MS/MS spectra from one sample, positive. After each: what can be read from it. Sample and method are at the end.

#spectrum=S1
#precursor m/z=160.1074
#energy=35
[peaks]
59.0488 = 509 C3H7O+
63.0964 = 272
101.0592 = 999 C5H9O2+
138.0019 = 268
$$$$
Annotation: Tentatively Guanidinobutyric acid methyl ester, COC(=O)CCCNC(=N)N (C6H13N3O2, [M+H]+). (p = 0.51). Elutes at 420 s.
Possible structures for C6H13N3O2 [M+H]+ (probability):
  Guanidinobutyric acid methyl ester, COC(=O)CCCNC(=N)N, p=0.51
  delta-guanidinovaleric acid, N=C(N)NCCCCC(=O)O, p=0.04
  something else, p=0.45

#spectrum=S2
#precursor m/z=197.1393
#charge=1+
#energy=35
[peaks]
70.0647 = 999 C4H8N+
71.0680 = 651
91.0537 = 135 C7H7+
112.0863 = 192 C5H10N3+
113.0897 = 162
$$$$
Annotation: C9H17N4O+; most likely C9H16N4O as [M+H]+. No structure assigned. This scan alone may not settle the call. (p = 0.73). Elutes at 420 s.

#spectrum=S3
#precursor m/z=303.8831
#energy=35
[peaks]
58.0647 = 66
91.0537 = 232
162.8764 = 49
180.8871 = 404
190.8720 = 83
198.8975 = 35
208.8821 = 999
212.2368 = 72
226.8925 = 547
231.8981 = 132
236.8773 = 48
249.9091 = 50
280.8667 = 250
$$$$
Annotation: Likely inorganic or metal-containing ion. (p = 0.80). Elutes at 420 s.

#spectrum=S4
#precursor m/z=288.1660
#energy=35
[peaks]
58.0724 = 145
60.0398 = 178
70.0647 = 444 C4H8N+
84.9289 = 151
119.1433 = 173
130.0855 = 243 C6H12NO2+
166.0607 = 159
172.1075 = 184 C7H14N3O2+
186.0023 = 178
288.1655 = 999 C11H22N5O4+ (precursor)
$$$$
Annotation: C11H22N5O4+; most likely C11H21N5O4 as [M+H]+. No structure assigned. Class: Carboxylic acids and derivatives. This scan alone may not settle the call. (p = 0.90). Elutes at 420 s.

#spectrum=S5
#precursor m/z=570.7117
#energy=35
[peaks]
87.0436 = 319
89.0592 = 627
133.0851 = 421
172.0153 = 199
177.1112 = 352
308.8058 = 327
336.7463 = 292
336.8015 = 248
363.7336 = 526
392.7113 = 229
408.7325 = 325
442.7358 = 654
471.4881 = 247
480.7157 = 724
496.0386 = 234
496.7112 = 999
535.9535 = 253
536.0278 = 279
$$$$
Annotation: Likely inorganic or metal-containing ion. This scan alone may not settle the call. (p = 0.78). Elutes at 420 s.

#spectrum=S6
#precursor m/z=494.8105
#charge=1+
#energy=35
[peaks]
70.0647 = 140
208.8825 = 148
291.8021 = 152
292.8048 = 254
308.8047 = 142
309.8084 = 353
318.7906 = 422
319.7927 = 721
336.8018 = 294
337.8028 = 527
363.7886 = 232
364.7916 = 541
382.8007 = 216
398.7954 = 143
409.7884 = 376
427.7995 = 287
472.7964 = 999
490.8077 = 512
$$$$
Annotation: Likely inorganic or metal-containing ion. (p = 0.80). Elutes at 421 s.

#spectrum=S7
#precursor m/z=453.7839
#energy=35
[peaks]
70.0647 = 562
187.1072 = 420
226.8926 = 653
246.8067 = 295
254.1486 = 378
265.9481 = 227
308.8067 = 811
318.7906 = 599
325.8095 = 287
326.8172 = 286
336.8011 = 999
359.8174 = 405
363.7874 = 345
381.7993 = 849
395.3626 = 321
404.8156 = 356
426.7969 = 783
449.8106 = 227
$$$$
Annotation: Likely inorganic or metal-containing ion. (p = 0.80). Elutes at 421 s.

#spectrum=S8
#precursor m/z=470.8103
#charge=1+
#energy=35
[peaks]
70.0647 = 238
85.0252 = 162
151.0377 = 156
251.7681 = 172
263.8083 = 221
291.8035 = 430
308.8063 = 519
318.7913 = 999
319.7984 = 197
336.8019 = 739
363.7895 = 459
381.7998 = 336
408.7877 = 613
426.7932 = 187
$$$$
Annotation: Likely inorganic or metal-containing ion. (p = 0.80). Elutes at 421 s.

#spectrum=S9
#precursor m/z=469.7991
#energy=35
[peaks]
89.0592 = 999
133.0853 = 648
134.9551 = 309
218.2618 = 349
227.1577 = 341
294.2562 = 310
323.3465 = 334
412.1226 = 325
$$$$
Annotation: Likely inorganic or metal-containing ion. This scan alone may not settle the call. (p = 0.78). Elutes at 421 s.

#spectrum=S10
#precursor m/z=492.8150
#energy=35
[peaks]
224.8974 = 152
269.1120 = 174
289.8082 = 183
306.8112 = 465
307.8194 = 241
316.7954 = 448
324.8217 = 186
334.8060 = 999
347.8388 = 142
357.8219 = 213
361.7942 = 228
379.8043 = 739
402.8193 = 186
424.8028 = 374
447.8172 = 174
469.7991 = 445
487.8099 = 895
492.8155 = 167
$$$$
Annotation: Likely inorganic or metal-containing ion. (p = 0.80). Elutes at 422 s.

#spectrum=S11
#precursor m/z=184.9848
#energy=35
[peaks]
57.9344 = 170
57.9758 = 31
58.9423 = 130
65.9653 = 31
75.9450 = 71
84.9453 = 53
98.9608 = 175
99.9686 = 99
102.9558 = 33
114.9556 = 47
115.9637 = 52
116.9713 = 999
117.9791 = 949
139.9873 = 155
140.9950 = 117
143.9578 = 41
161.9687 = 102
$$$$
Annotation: Likely inorganic or metal-containing ion. (p = 0.80). Elutes at 422 s.

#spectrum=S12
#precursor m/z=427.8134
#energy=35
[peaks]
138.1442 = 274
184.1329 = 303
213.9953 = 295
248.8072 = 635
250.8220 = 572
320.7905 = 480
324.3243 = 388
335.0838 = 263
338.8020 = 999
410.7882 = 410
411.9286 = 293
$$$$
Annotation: Likely inorganic or metal-containing ion. (p = 0.80). Elutes at 422 s.

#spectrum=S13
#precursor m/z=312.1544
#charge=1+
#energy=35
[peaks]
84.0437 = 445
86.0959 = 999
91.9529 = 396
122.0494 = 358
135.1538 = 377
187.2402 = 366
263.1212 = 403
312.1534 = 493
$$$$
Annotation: Tentative composition C14H22N3O5+. This scan alone may not settle the call. Elutes at 422 s.

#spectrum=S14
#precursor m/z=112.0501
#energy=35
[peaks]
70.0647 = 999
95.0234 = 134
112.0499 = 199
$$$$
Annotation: Composition C4H6N3O+; not identified further. This scan alone may not settle the call. Much of the strong signal is not assigned to this ion. The spectrum may be mixed. Elutes at 423 s.

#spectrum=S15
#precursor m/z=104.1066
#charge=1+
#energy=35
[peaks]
58.0648 = 211 C3H8N+
59.0725 = 26
60.0804 = 539 C3H10N+
87.0629 = 20
97.9836 = 18
99.9682 = 23
104.1065 = 999 C5H14NO+ (precursor)
$$$$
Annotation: Tentatively Choline, C[N+](C)(C)CCO (C5H14NO, [M]+). Class: Organonitrogen compounds. (p = 0.58). Elutes at 423 s.
Possible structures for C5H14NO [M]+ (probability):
  Choline, C[N+](C)(C)CCO, p=0.58
  something else, p=0.42

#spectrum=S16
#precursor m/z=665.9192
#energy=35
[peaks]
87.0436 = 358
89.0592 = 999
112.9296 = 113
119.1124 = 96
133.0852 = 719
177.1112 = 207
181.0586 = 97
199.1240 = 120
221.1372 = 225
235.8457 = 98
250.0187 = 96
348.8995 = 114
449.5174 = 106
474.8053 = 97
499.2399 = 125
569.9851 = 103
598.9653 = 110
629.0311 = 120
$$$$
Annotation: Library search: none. No confident formula. The spectrum may be mixed. Elutes at 423 s.

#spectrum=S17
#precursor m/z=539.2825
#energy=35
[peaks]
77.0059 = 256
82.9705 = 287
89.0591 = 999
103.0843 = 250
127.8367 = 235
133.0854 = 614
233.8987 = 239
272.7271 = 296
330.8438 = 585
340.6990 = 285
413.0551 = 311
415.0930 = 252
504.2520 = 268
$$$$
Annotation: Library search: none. No confident formula. The spectrum may be mixed. Elutes at 423 s.

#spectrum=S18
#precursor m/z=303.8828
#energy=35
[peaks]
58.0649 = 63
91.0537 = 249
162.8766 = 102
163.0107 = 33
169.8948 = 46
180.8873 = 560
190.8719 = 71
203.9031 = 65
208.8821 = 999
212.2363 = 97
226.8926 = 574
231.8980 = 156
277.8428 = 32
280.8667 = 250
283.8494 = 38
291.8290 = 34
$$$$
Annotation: Likely inorganic or metal-containing ion. (p = 0.80). Elutes at 424 s.

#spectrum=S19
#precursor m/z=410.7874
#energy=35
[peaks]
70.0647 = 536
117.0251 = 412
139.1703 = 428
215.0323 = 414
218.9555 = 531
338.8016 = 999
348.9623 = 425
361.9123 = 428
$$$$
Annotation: Likely inorganic or metal-containing ion. This scan alone may not settle the call. (p = 0.78). Elutes at 424 s.

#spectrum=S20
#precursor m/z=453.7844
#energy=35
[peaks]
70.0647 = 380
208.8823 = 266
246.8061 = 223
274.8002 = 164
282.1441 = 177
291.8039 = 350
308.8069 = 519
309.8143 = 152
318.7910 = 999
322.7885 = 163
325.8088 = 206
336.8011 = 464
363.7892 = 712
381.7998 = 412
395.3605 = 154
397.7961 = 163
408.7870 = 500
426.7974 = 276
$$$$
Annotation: Likely inorganic or metal-containing ion. (p = 0.80). Elutes at 424 s.

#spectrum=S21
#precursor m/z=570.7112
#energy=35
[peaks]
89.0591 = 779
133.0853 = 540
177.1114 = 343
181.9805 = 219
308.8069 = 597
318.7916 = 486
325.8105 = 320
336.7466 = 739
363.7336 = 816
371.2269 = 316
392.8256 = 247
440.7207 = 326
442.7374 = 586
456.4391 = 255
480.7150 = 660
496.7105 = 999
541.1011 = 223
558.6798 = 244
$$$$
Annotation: Likely inorganic or metal-containing ion. (p = 0.80). Elutes at 424 s.

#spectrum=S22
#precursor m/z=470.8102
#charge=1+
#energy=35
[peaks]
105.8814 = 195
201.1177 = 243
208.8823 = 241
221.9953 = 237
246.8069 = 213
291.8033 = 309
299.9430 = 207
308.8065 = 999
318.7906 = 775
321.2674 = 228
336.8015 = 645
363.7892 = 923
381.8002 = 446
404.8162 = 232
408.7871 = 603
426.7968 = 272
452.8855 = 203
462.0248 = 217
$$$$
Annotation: Likely inorganic or metal-containing ion. (p = 0.80). Elutes at 425 s.

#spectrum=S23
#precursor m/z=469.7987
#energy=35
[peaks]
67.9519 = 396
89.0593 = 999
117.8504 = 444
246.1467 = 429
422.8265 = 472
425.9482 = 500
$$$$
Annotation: Likely inorganic or metal-containing ion. (p = 0.65). Elutes at 425 s.

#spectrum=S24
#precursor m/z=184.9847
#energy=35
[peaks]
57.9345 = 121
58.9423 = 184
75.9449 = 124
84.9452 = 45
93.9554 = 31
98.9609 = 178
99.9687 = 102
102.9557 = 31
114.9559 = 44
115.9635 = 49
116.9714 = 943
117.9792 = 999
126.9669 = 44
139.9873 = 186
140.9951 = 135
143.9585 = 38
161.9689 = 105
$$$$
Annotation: Likely inorganic or metal-containing ion. (p = 0.80). Elutes at 425 s.

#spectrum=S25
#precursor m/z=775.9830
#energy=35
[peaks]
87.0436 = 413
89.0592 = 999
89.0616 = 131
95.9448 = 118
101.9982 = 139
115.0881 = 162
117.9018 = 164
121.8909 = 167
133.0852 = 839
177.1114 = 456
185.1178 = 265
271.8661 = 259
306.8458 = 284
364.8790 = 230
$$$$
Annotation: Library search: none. No confident formula. The spectrum may be mixed. Elutes at 425 s.

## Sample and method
Sample origin: Homo sapiens
Acquired on: Obitrap ID-X Tribrid
Time: 2-10 days (fresh, pre-placement)
Material: tibial bone
Decomposition stage: Fresh
Clinical group: deceased body donor
Method: HILIC, positive ESI, metabolomics
Title: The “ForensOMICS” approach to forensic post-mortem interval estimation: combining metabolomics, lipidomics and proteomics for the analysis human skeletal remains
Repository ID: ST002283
